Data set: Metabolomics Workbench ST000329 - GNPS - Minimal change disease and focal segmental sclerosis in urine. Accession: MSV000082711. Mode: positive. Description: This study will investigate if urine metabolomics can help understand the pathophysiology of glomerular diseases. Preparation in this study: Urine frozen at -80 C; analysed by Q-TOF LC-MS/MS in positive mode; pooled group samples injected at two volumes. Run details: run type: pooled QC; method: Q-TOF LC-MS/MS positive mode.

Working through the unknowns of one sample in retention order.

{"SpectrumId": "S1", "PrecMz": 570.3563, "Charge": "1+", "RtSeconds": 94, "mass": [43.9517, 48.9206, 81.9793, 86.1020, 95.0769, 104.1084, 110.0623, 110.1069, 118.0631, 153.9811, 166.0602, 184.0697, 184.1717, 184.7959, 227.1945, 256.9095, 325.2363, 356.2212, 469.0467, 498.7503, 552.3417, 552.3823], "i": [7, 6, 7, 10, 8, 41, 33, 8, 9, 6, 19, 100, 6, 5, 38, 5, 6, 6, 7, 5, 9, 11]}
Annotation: Ion formula C30H53NO7P+; adduct and structure open.

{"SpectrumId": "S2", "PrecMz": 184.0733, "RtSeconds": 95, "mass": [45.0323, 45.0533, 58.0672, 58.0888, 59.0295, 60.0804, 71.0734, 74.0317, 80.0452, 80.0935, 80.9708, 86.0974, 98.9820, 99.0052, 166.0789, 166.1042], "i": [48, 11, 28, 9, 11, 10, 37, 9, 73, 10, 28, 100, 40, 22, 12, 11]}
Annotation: Ion formula C5H15NO4P+; adduct and structure open. Some main peaks are unassigned, so the spectrum may be mixed.

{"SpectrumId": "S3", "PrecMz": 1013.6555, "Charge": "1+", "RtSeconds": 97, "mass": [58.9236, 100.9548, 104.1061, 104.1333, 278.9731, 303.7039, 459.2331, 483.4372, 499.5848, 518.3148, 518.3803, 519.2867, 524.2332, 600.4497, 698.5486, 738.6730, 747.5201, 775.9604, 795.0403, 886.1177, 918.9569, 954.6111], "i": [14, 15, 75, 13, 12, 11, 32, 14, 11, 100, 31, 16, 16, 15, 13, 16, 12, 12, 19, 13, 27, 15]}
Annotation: Ion formula probably C48H100N2NaO14P2+. Another ion of the same compound would help confirm this.

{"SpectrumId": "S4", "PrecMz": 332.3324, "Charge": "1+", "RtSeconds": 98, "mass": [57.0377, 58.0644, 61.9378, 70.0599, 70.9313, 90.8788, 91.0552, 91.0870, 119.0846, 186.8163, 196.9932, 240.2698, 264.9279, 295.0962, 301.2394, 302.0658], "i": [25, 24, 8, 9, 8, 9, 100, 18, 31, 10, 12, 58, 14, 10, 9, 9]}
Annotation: Ion formula C23H42N+; adduct and structure open.

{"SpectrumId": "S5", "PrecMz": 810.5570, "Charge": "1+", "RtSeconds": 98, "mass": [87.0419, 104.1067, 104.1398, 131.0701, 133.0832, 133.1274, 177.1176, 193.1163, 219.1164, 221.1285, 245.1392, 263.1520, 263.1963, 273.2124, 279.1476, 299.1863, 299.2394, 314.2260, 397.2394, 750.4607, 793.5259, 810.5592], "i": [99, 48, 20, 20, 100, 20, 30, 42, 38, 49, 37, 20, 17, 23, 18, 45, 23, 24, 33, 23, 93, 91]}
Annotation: Losses from the precursor: NH3 to 793.5259. By mass alone: 131.0701 C6H11O3+, 104.1067 C5H14NO+. Commonly read as 104.1067 (choline), though other structures fit. No formula scored well. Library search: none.

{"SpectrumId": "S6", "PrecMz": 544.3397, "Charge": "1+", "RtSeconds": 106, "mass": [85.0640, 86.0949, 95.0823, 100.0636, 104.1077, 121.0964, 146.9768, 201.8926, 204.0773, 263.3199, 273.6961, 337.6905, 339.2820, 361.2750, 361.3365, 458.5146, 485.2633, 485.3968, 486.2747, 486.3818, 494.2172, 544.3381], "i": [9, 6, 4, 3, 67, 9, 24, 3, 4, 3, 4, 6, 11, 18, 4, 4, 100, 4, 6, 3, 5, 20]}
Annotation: Ion formula C26H52NNaO7P+; adduct and structure open. Another ion of the same compound would help confirm this.

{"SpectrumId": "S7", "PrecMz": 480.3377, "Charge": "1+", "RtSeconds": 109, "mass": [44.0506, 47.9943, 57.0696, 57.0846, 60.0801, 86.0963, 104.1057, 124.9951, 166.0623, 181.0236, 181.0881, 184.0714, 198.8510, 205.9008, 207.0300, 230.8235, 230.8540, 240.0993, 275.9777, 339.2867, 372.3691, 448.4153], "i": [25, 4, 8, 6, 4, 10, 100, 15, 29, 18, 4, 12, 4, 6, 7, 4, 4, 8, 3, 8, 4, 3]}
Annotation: By mass alone: 104.1057 C5H14NO+, 86.0963 C5H12N+, 57.0696 C4H9+. Commonly read as 104.1057 (choline), though other structures fit. No formula scored well. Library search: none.

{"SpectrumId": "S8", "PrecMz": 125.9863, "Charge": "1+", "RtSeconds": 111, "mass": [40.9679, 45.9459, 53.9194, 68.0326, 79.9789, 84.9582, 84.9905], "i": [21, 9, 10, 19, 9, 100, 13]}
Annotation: Likely inorganic or metal-containing ion. Confidence 0.65.

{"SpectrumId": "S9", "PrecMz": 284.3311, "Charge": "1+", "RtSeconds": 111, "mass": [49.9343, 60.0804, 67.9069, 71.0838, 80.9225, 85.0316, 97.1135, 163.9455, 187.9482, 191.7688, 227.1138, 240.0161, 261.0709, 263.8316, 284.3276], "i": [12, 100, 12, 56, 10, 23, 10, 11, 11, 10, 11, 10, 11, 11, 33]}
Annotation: Ion formula C19H42N+; adduct and structure open. Some main peaks are unassigned, so the spectrum may be mixed.

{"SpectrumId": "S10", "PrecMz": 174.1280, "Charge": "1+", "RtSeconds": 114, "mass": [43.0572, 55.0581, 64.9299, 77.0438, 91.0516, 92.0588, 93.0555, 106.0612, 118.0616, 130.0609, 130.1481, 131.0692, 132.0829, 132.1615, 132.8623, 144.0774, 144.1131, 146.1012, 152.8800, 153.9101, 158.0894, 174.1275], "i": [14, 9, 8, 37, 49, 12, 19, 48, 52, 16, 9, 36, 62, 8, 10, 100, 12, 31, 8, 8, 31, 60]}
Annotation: Ion formula C12H16N+; adduct and structure open. Some main peaks are unassigned, so the spectrum may be mixed.

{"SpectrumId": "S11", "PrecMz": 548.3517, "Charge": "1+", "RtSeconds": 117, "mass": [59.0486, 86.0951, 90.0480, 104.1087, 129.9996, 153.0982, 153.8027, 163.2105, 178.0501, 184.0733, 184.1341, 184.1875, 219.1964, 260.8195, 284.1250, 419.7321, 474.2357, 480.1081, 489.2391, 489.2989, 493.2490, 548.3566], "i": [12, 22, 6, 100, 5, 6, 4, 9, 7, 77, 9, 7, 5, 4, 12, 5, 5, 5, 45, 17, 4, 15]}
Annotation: Ion formula probably C26H56NNaO5PS+.

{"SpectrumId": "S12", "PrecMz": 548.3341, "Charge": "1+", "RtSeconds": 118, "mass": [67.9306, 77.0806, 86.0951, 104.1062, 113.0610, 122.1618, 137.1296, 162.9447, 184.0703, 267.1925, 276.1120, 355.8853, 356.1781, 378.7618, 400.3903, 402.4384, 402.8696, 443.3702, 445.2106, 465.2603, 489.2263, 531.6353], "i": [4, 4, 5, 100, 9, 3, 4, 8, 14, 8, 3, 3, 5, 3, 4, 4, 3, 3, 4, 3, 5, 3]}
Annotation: Ion formula probably C27H51NO8P+. Confidence 0.80.
Fragment ions: 86.0951: C5H12N+; 104.1062: C5H14NO+

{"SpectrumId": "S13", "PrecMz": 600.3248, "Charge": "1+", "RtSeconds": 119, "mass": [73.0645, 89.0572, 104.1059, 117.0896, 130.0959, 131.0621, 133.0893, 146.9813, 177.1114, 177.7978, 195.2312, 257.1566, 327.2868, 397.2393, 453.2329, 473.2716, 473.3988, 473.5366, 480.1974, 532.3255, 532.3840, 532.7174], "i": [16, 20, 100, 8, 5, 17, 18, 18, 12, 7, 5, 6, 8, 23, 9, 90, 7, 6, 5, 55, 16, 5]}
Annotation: By mass alone: 104.1059 C5H14NO+, 73.0645 C4H9O+. Commonly read as 104.1059 (choline), though other structures fit. No formula scored well. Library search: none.

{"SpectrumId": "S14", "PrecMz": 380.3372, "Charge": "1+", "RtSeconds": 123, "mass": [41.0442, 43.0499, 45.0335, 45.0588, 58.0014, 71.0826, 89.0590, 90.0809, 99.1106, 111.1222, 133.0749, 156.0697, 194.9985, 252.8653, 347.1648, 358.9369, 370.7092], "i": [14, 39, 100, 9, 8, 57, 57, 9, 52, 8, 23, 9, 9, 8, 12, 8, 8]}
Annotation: Ion formula probably C20H46NO5+. Some main peaks are unassigned, so the spectrum may be mixed.

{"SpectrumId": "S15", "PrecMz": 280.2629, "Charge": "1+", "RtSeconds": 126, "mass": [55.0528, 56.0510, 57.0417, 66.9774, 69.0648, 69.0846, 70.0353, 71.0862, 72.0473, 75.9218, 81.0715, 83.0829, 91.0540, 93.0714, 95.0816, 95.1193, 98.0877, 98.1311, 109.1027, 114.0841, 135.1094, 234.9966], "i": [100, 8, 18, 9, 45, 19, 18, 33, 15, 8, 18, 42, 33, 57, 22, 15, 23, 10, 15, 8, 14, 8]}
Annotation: Ion formula probably C18H34NO+. Some main peaks are unassigned, so the spectrum may be mixed.

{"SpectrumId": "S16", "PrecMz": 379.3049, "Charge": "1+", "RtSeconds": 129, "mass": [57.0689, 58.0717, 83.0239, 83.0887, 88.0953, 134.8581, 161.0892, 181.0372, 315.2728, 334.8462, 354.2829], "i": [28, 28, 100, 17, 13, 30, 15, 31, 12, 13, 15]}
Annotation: By mass alone: 83.0239 C3H3N2O+, 57.0689 C4H9+. No formula scored well. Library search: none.

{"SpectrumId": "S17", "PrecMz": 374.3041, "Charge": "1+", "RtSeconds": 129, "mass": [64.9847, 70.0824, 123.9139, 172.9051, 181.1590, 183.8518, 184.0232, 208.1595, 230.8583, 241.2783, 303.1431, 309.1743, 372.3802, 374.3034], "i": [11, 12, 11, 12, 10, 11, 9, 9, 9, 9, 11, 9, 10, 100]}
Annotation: Ion formula probably C22H41NNaO2+. Another ion of the same compound would help confirm this.

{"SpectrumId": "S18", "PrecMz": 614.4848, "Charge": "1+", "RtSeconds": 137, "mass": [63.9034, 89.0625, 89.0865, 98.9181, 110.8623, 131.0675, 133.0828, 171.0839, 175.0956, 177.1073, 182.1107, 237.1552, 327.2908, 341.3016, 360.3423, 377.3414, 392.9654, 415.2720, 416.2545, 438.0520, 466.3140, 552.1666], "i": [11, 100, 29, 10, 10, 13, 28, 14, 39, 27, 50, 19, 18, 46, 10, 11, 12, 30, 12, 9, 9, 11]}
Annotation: Ion formula probably C31H68NO10+. A better scan would help confirm this. Some main peaks are unassigned, so the spectrum may be mixed.

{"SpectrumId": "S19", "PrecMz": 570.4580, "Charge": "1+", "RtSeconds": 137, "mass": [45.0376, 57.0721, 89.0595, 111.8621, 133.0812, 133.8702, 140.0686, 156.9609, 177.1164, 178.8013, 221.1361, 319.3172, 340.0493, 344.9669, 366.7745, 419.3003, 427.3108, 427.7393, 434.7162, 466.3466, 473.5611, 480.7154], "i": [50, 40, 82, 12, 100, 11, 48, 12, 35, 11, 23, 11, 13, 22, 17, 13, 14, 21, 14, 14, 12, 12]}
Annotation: Ion formula probably C29H64NO9+. Some main peaks are unassigned, so the spectrum may be mixed.

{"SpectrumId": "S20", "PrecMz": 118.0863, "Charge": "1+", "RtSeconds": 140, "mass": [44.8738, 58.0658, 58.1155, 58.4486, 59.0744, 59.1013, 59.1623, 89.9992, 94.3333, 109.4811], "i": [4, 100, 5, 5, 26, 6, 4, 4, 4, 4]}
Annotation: Ion formula C5H12NO2+; adduct and structure open. Confidence 1.00.
Fragment ions: 58.0658: C3H8N+

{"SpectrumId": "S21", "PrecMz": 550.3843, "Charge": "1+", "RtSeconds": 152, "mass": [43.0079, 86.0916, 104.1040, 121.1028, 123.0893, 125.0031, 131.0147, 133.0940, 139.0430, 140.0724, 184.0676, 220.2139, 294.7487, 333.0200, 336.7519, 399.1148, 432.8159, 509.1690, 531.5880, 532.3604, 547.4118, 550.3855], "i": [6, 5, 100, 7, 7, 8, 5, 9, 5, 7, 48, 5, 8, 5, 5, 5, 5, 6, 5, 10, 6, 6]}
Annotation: Ion formula probably C28H57NO7P+. Some main peaks are unassigned, so the spectrum may be mixed.

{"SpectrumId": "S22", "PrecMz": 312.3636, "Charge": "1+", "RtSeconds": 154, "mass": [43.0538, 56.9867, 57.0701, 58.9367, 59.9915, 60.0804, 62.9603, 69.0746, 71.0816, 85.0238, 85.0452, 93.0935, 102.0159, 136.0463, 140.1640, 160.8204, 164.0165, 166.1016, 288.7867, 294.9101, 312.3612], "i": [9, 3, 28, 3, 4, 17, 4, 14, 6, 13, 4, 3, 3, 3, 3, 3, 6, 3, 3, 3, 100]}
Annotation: Ion formula probably C21H46N+.
